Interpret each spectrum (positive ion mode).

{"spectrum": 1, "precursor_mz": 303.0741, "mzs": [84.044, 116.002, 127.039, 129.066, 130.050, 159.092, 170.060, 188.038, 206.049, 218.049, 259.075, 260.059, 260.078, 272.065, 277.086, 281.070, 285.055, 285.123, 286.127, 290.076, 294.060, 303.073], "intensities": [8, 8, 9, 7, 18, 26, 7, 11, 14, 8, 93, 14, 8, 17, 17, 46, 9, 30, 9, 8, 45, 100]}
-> Low-mass fragments fit 159.092 C10H11N2+, 130.050 C5H8NO3+, 129.066 C5H9N2O2+, 127.039 C6H7O3+, 84.044 C4H6NO+. Possible markers: 159.092 (tryptophan immonium). CE 20.

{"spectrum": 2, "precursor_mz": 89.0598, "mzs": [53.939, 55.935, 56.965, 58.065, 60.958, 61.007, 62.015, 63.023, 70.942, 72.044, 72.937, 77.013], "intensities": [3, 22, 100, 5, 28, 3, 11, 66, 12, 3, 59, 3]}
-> Ion formula probably C4H9O2+. May be an in-source fragment. Some main peaks are unassigned, so the spectrum may be mixed. CE 50.

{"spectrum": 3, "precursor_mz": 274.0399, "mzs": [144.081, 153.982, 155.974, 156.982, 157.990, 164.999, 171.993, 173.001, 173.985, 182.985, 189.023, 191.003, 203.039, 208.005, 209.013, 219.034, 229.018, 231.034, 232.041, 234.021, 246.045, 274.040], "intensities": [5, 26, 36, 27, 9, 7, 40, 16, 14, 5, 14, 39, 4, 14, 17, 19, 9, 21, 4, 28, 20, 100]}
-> Reads as iron adduct ion (FeC12H14N2O2+). Estimated probability 0.89. CE 25.

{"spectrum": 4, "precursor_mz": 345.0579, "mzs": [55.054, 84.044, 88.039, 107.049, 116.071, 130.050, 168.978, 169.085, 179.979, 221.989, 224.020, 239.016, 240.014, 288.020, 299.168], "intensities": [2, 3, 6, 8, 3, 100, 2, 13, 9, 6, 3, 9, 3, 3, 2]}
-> Ranked ion formulas (unconfirmed): C13H17N2O5S2+ (score 0.47, explains 75%). Low-mass fragments fit 130.050 C5H8NO3+, 107.049 C7H7O+, 88.039 C3H6NO2+. CE 20.

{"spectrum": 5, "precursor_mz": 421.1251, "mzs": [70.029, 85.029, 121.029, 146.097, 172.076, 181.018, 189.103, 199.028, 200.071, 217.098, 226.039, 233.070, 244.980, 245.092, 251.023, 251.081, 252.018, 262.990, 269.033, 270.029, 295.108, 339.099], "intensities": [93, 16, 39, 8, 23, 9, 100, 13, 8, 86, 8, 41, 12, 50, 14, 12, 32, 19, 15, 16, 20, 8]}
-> Precursor loses C6H8O6 to 245.092. Low-mass fragments fit 146.097 C10H12N+, 85.029 C4H5O2+, 70.029 C3H4NO+. CE 30.

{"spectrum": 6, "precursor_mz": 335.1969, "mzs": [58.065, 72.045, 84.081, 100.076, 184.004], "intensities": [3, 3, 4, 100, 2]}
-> C18H27N2O4+; most likely C18H26N2O4 as [M+H]+. No structure assigned. Estimated probability 0.70. CE 60.
Peaks: 100.076: C5H10NO+

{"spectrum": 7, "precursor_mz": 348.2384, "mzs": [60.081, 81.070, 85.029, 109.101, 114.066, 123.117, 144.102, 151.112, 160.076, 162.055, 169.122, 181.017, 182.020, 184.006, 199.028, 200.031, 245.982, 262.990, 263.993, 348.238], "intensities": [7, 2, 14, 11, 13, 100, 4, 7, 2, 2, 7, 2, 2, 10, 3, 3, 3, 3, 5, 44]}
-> Ranked ion formulas (unconfirmed): C17H34NO6+ (score 0.43, explains 60%). Low-mass fragments fit 169.122 C10H17O2+, 123.117 C9H15+, 114.066 C4H8N3O+, 109.101 C8H13+, 85.029 C4H5O2+, 60.081 C3H10N+. CE 30.

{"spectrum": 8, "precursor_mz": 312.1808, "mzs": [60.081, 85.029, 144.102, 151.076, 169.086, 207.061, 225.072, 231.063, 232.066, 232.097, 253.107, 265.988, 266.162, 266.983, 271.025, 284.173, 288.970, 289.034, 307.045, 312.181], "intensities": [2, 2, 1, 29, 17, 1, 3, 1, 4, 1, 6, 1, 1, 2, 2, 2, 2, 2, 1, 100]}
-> Ranked ion formulas (unconfirmed): C16H26NO5+ (score 0.59, explains 54%). Under C16H26NO5+: main product ions: 253.107 C13H17O5+, 169.086 C9H13O3+, 151.076 C9H11O2+, 85.029 C4H5O2+, 60.081 C3H10N+. Precursor loses C3H9N to 253.107. CE 20.

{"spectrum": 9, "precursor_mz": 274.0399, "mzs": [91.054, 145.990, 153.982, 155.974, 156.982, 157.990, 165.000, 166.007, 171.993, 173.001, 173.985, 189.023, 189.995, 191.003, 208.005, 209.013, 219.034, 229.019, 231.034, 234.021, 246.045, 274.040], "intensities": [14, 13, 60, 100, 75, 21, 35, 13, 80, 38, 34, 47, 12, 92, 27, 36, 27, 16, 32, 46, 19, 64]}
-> Reads as iron adduct ion (FeC12H14N2O2+). Estimated probability 0.89. CE 30.

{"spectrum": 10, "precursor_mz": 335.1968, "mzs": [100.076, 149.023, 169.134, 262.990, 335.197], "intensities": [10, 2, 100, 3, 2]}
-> Ion formula probably C18H27N2O4+. Estimated probability 0.59. CE 20.
Peaks: 100.076: C5H10NO+; 169.134: C9H17N2O+ (C9H10O3 lost); 335.197: C18H27N2O4+ (precursor)

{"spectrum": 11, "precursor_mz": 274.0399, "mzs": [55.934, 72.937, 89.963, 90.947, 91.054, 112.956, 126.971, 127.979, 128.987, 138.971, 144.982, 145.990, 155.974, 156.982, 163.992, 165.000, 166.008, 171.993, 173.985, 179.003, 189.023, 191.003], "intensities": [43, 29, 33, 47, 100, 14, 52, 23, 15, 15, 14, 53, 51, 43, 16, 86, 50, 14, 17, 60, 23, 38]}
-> Reads as iron adduct ion (FeC12H14N2O2+). Estimated probability 0.89. CE 50.

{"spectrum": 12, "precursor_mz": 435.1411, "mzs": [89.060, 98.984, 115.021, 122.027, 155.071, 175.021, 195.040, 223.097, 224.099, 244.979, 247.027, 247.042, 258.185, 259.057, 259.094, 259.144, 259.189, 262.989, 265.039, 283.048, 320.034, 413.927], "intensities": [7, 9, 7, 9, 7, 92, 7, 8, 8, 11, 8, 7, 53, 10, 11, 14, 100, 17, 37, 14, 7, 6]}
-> Low-mass fragments fit 155.071 C8H11O3+, 89.060 C4H9O2+. CE 30.

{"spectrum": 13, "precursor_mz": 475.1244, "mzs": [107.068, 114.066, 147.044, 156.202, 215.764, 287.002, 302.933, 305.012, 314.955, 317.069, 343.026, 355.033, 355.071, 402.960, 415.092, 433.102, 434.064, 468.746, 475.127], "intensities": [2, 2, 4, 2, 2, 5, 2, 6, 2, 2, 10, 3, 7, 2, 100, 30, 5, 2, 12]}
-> Unknown. CE 15.

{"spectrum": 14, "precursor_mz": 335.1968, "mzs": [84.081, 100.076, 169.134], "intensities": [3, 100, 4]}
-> C18H27N2O4+; most likely C18H26N2O4 as [M+H]+. No structure assigned. Estimated probability 0.70. CE 50.
Peaks: 100.076: C5H10NO+; 169.134: C9H17N2O+ (C9H10O3 lost)

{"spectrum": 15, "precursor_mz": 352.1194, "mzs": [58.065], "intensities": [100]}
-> Ranked ion formulas (unconfirmed): C15H23NNaO5S+ (score 0.09, explains 78%). Low-mass fragments fit 58.065 C3H8N+. CE 40.

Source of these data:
Organism listed for the study: Homo sapiens
Study: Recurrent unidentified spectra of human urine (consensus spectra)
